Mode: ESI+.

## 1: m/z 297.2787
247.2419 (rel. 1000) "C18H31+ (loss of CH6O2)"
81.0700 (rel. 812) "C6H9+"
83.0856 (rel. 795) "C6H11+"
121.1010 (rel. 742)
95.0854 (rel. 705) "C7H11+"
135.1166 (rel. 705)
97.1012 (rel. 662) "C7H13+"
265.2523 (rel. 601) "C18H33O+ (loss of CH4O)"
93.0698 (rel. 513) "C7H9+"
107.0854 (rel. 468) "C8H11+ (loss of C11H26O2)"
149.1325 (rel. 435) "C11H17+ (loss of C8H20O2)"
256.2631 (rel. 396)
109.1010 (rel. 385) "C8H13+ (loss of C11H24O2)"
71.0858 (rel. 357) "C5H11+"
97.0647 (rel. 330) "C6H9O+"
111.1169 (rel. 280) "C8H15+ (loss of C11H22O2)"
85.1012 (rel. 259) "C6H13+"
79.0543 (rel. 253) "C6H7+"
123.1166 (rel. 235)
125.0960 (rel. 187) "C8H13O+ (loss of C11H24O)"
163.1481 (rel. 185) "C12H19+ (loss of C7H18O2)"
111.0804 (rel. 182) "C7H11O+ (loss of C12H26O)"
297.2791 (rel. 165) "precursor"
177.1636 (rel. 151)
139.1116 (rel. 141) "C9H15O+ (loss of C10H22O)"
191.1791 (rel. 122)
153.1271 (rel. 104) "C10H17O+ (loss of C9H20O)"
137.1320 (rel. 100) "C10H17+ (loss of C9H20O2)"
181.1583 (rel. 94) "C12H21O+ (loss of C7H16O)"
125.1325 (rel. 94) "C9H17+ (loss of C10H20O2)"
167.1420 (rel. 78) "C11H19O+ (loss of C8H18O)"
129.0908 (rel. 74) "C7H13O2+ (loss of C12H24)"
83.0492 (rel. 72) "C5H7O+"
279.2318 (rel. 72)
151.1479 (rel. 67) "C11H19+ (loss of C8H18O2)"
205.1927 (rel. 63)
Result: C19H37O2+; most likely C19H36O2 as [M+H]+. No structure assigned. Class: Fatty Acyls. Observed at 732 s.

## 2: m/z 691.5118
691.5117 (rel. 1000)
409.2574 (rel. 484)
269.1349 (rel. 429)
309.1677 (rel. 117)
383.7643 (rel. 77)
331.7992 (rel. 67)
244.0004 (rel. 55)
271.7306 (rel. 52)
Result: Ranked ion formulas (unconfirmed): C39H72NaO8+ (score 0.33, explains 72%). Observed at 733 s.

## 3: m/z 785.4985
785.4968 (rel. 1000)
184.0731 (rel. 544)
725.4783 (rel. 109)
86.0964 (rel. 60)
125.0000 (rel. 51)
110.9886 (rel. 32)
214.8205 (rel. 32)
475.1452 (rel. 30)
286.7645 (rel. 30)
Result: Neutral losses: C2H4O2 to 725.4783. By mass alone: 86.0964 C5H12N+. Observed at 734 s.

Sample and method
Listed for the study as a whole: Homo sapiens, Solanum lycopersicum
Mass spectrometer: Q Exactive
This injection: group: mixture percent fecal 1_fecal 2_tomato_serum: 75_0_0_25; extract: 70/30 methanol/water, SPE; method: C18-RTshift chromatography, positive mode, Q Exactive; material: mixture of extracts
Project: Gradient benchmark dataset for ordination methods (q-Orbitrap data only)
